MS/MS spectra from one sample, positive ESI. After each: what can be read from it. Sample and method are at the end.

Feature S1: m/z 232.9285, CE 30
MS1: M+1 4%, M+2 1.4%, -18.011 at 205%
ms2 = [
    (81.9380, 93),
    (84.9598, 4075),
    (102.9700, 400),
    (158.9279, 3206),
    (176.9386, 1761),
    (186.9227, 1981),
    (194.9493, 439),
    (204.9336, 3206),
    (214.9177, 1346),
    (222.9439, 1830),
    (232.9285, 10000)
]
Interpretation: Likely inorganic or metal-containing ion. Observed at 10.2 min.

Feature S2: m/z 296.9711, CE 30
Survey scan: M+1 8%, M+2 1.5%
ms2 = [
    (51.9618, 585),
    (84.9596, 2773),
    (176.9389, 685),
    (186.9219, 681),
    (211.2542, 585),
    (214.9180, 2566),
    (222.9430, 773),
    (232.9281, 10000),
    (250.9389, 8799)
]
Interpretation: Likely inorganic or metal-containing ion. Observed at 10.2 min.

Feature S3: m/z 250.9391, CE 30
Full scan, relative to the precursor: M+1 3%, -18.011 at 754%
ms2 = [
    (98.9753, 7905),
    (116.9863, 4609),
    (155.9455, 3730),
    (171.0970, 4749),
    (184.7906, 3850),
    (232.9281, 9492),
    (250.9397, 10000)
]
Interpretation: Likely inorganic or metal-containing ion. Observed at 10.2 min.

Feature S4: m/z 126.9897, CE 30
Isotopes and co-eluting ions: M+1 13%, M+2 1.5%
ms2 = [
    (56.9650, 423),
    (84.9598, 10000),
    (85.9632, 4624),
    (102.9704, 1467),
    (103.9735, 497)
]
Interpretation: Likely inorganic or metal-containing ion. Observed at 10.2 min.

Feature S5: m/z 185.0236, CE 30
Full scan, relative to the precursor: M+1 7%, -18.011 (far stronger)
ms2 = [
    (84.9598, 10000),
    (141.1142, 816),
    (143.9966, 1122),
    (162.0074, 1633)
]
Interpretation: Likely calcium adduct ion: CaC5H9N2O3+. Observed at 10.2 min.

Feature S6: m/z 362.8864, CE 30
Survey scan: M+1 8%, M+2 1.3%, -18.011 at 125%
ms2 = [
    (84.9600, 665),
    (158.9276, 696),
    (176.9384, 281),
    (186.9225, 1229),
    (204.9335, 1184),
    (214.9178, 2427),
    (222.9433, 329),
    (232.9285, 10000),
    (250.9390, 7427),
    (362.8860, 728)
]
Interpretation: Likely inorganic or metal-containing ion. Observed at 10.2 min.

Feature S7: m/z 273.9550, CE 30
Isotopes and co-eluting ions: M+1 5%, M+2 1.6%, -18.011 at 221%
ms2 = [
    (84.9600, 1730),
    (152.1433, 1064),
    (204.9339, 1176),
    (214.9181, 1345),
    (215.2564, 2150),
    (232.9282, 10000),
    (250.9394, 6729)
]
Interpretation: Likely inorganic or metal-containing ion. Observed at 10.1 min.

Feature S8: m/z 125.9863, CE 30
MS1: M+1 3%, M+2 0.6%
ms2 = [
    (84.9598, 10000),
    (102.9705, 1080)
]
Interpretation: Likely calcium adduct ion: CaC3H4NO2+. Observed at 10.2 min.

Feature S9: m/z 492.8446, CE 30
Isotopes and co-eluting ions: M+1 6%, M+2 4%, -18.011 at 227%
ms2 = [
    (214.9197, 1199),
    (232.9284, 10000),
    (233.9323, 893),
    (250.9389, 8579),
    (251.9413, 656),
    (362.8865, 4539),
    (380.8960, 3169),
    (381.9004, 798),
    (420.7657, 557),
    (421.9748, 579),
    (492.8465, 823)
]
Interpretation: Likely inorganic or metal-containing ion. Observed at 10.2 min.

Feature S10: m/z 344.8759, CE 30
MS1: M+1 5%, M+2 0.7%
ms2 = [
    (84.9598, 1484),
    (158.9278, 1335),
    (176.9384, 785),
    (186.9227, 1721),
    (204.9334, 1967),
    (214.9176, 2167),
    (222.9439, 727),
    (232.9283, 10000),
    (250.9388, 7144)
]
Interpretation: Likely inorganic or metal-containing ion. Observed at 10.2 min.

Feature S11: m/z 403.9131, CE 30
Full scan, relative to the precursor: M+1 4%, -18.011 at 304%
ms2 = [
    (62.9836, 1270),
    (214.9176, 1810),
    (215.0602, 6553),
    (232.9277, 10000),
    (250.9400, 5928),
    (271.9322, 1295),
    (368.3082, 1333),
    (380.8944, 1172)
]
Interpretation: Likely inorganic or metal-containing ion. Observed at 10.2 min.

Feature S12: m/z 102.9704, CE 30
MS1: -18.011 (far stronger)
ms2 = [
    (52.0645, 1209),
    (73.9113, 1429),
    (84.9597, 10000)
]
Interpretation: Likely inorganic or metal-containing ion. A better scan would help confirm this. Observed at 10.2 min.

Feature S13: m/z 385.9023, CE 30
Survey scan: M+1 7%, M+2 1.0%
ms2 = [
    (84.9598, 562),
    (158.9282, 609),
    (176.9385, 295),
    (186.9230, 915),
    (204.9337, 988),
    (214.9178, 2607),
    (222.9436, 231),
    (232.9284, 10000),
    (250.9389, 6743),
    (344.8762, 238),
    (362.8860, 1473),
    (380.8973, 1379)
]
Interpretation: Likely inorganic or metal-containing ion. Observed at 10.2 min.

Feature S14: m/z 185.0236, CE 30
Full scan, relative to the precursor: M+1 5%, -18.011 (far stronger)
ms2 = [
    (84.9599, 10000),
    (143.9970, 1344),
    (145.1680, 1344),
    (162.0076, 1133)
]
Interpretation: Likely inorganic or metal-containing ion. Observed at 10.2 min.

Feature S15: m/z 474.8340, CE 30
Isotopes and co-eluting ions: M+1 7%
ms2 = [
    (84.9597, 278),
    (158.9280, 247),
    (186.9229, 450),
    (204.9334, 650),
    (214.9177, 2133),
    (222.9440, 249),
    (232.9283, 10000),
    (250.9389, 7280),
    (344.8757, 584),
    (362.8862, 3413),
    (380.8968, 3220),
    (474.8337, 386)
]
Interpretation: Likely inorganic or metal-containing ion. Observed at 10.2 min.

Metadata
Species: Arabidopsis thaliana
Instrument: Thermo Q Exactive HF hybrid Orbitrap
Material: plant tissue
Method: HILIC amide, positive mode
Title: Arabidopsis Nit1 knockout metabolomics
